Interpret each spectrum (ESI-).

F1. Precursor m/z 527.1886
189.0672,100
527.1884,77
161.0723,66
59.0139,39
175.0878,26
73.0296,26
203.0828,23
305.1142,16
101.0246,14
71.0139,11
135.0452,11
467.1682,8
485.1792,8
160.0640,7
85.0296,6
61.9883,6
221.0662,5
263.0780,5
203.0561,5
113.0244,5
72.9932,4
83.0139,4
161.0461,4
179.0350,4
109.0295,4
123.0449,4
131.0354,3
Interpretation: Losses from the precursor: C12H20O10 to 203.0828. Ranked ion formulas (unconfirmed): C23H31N2O12- 0.60. Assuming C23H31N2O12-: peaks explained: 485.1792 C21H29N2O11-, 467.1682 C21H27N2O10-, 305.1142 C15H17N2O5-, 263.0780 C10H15O8-, 221.0662 C8H13O7-, 203.0828 C11H11N2O2-, 203.0561 C8H11O6-, 189.0672 C10H9N2O2-, 179.0350 C9H7O4-, 175.0878 C10H11N2O-, 161.0723 C9H9N2O-, 161.0461 C6H9O5-, 135.0452 C8H7O2-, 113.0244 C5H5O3-, 101.0246 C4H5O3-, 85.0296 C4H5O2-, 83.0139 C4H3O2-, 73.0296 C3H5O2-, 72.9932 C2HO3-, 71.0139 C3H3O2-, 59.0139 C2H3O2-. Collision energy 27.5.

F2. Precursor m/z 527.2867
59.0139,100 = C2H3O2-
161.0244,5 = C9H5O3-
101.0609,4
Interpretation: Best ion formula, uncertain: C27H43O10-. Collision energy 27.5.

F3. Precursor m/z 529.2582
283.1340,100 = C18H19O3-
253.1237,47 = C17H17O2-
279.2333,45
265.1237,17 = C18H17O2-
447.2525,11
224.0842,9
529.2586,7 = precursor
282.1262,4
209.1341,4
284.1379,4
Interpretation: Best ion formula, uncertain: C33H37O6-. Collision energy 27.5.

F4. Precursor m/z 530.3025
255.2331,100 = C16H31O2-
480.3102,59
78.9591,17
224.0699,7
256.2371,4
481.3121,3
Interpretation: Likely the lipid LPC 16:0 (C24H50NO7P, [M+Cl]-). Collision energy 27.5.

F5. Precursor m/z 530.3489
61.9883,100
59.0138,64 = C2H3O2-
473.3290,55 = C29H45O5- (loss of C2H3NO)
487.3415,49
59.9318,35
425.3433,33 = C29H45O2-
62.0762,32
Interpretation: Best ion formula, uncertain: C31H48NO6-. Collision energy 27.5.

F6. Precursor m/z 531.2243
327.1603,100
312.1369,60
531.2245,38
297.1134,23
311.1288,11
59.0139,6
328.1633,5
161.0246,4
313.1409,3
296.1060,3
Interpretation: By mass alone: 59.0139 C2H3O2-. Ranked ion formulas (unconfirmed): C29H31N4O6- 0.19. Collision energy 27.5.

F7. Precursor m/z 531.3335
531.3333,100 = precursor
513.3235,10 = C31H45O6- (loss of H2O)
59.0138,5 = C2H3O2-
437.3077,2 = C29H41O3- (loss of C2H6O4)
471.3122,2 = C29H43O5- (loss of C2H4O2)
71.0502,2 = C4H7O-
409.3094,2
73.0295,1 = C3H5O2-
363.2721,1
57.9205,1
67.0002,1
178.1984,1
Interpretation: Best ion formula, uncertain: C31H47O7-. Collision energy 27.5.

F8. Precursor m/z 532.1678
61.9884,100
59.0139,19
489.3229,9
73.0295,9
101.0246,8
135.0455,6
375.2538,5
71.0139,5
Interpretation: Ranked ion formulas (unconfirmed): C22H30NO14- 0.81; C23H34NO9S2- 0.10. Assuming C22H30NO14-: assigned ions: 135.0455 C8H7O2-, 101.0246 C4H5O3-, 73.0295 C3H5O2-, 71.0139 C3H3O2-, 59.0139 C2H3O2-. Collision energy 27.5.

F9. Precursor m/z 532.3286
61.9884,100
489.3223,32 = C29H45O6- (loss of HNCO)
59.0139,24 = C2H3O2-
375.2549,14 = C23H35O4-
135.0455,13 = C8H7O2-
73.0295,13 = C3H5O2-
161.0246,7 = C9H5O3-
101.0248,7 = C4H5O3-
71.0139,4 = C3H3O2-
179.0350,4
399.2542,3
490.3266,3
Interpretation: Best ion formula, uncertain: C30H46NO7-. Collision energy 27.5.

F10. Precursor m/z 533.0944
59.0138,100 = C2H3O2-
161.0247,68 = C9H5O3-
135.0453,66 = C8H7O2-
225.0403,49 = C10H9O6-
253.0348,48 = C11H9O7-
151.0401,40 = C8H7O3-
133.0298,39 = C8H5O2-
283.0493,36
102.9862,35
72.9931,28 = C2HO3-
179.0353,22 = C9H7O4-
71.0139,20 = C3H3O2-
163.0400,19 = C9H7O3-
387.0732,18 = C19H15O9-
265.0504,17 = C16H9O4-
135.0304,16 = C4H7O5-
134.0379,16 = C8H6O2-•
211.0402,13 = C13H7O3-
96.9601,12
101.0245,12 = C4H5O3-
119.0502,12 = C8H7O-
147.0453,12 = C9H7O2-
74.9910,12
87.0088,11 = C3H3O3-
267.0664,11 = C16H11O4-
89.0244,11 = C3H5O3-
415.0658,11
191.0352,10 = C10H7O4-
Interpretation: Best ion formula, uncertain: C24H21O14-. Collision energy 27.5.

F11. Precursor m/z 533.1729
191.0564,100 = C7H11O6-
85.0296,9 = C4H5O2-
Interpretation: Best ion formula, uncertain: C19H33O17-. Collision energy 27.5.

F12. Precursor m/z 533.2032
57.0345,100 = C3H5O-
161.0458,82 = C6H9O5-
99.0453,71 = C5H7O2-
371.1503,32 = C21H23O6-
353.0667,28
101.0245,28 = C4H5O3-
341.1042,19 = C19H17O6-
135.0453,16 = C8H7O2-
59.0139,10 = C2H3O2-
109.0295,9 = C6H5O2-
356.1263,7
294.0539,7
335.0558,6
359.1494,6 = C20H23O6-
321.0409,6
185.0244,6
353.0293,5
161.0242,5 = C9H5O3-
179.0349,4 = C9H7O4-
293.0450,4 = C17H9O5-
265.0505,4
338.0435,4
133.0299,3
295.0609,3
325.1071,3
277.0506,3
326.0797,3
134.0383,3
Interpretation: Best ion formula, uncertain: C27H33O11-. Collision energy 27.5.

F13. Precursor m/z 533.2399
285.1864,100 = C19H25O2-
533.2399,39 = precursor
229.1236,11 = C15H17O2-
286.1899,4
329.1766,4 = C20H25O4-
311.1662,3
Interpretation: Best ion formula, uncertain: C28H37O10-. Collision energy 27.5.

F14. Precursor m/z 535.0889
177.0195,100 = C9H5O4-
161.0246,41 = C9H5O3-
133.0297,16 = C8H5O2-
135.0454,15 = C8H7O2-
359.0777,10
179.0352,10 = C9H7O4-
197.0457,6 = C9H9O5-
72.9931,4 = C2HO3-
105.0347,4
535.0880,4 = precursor
355.0454,4
Interpretation: Best ion formula, uncertain: C27H19O12-. Collision energy 27.5.
Structure candidates for C27H20O12 [M-H]-, most likely first: Sagecoumarin, O=C(C=Cc1ccc(Oc2cc3cc(O)c(O)cc3oc2=O)c(O)c1)OC(Cc1ccc(O)c(O)c1)C(=O)O (20%); not listed (80%)

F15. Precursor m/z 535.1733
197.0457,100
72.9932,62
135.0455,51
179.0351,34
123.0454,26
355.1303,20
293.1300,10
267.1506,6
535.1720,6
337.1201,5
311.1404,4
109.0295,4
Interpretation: By mass alone: 123.0454 C7H7O2-, 72.9932 C2HO3-. Collision energy 27.5.

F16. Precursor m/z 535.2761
59.0139,100 = C2H3O2-
331.1919,67
161.0247,67 = C9H5O3-
73.0296,47 = C3H5O2-
491.2869,47 = C24H43O10- (loss of CO2)
135.0453,46 = C8H7O2-
301.1812,38
71.0138,36 = C3H3O2-
504.1789,36
460.1897,34
101.0244,28 = C4H5O3-
133.0297,25 = C8H5O2-
463.2348,24 = C25H35O8- (loss of H8O4)
449.2766,23 = C22H41O9- (loss of C3H2O3)
179.0354,23 = C9H7O4-
152.0726,21
295.1108,18
355.0455,17
283.1722,17
287.2231,16 = C16H31O4-
72.9930,16 = C2HO3-
505.2446,16
373.0544,11
89.0245,11 = C3H5O3-
83.0138,10 = C4H3O2-
85.0295,9 = C4H5O2-
113.0244,9 = C5H5O3-
134.0373,8
Interpretation: Best ion formula, uncertain: C25H43O12-. Collision energy 27.5.

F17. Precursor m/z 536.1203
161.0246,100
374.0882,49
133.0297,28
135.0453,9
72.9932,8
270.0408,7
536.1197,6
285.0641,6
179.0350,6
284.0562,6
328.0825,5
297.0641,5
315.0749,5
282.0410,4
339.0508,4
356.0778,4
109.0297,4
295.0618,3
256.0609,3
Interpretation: Ranked ion formulas (unconfirmed): C27H22NO11- 0.84. The first would be C27H23NO11 as [M-H]-. Assuming C27H22NO11-: fragments: 374.0882 C18H16NO8-, 339.0508 C18H11O7-, 328.0825 C17H14NO6-, 284.0562 C15H10NO5-, 282.0410 C15H8NO5-, 270.0408 C14H8NO5-, 179.0350 C9H7O4-, 161.0246 C9H5O3-, 135.0453 C8H7O2-, 133.0297 C8H5O2-, 72.9932 C2HO3-. Collision energy 27.5.

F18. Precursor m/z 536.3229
59.0139,100 = C2H3O2-
61.9884,82
61.0182,20
60.0171,14
161.0245,10 = C9H5O3-
135.0453,6 = C8H7O2-
476.3319,5
178.2078,3
Interpretation: Best ion formula, uncertain: C29H46NO8-. Collision energy 27.5.

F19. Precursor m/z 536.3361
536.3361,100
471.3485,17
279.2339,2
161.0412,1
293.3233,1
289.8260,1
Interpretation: Best ion formula, uncertain: C26H51NO8P-. Collision energy 27.5.
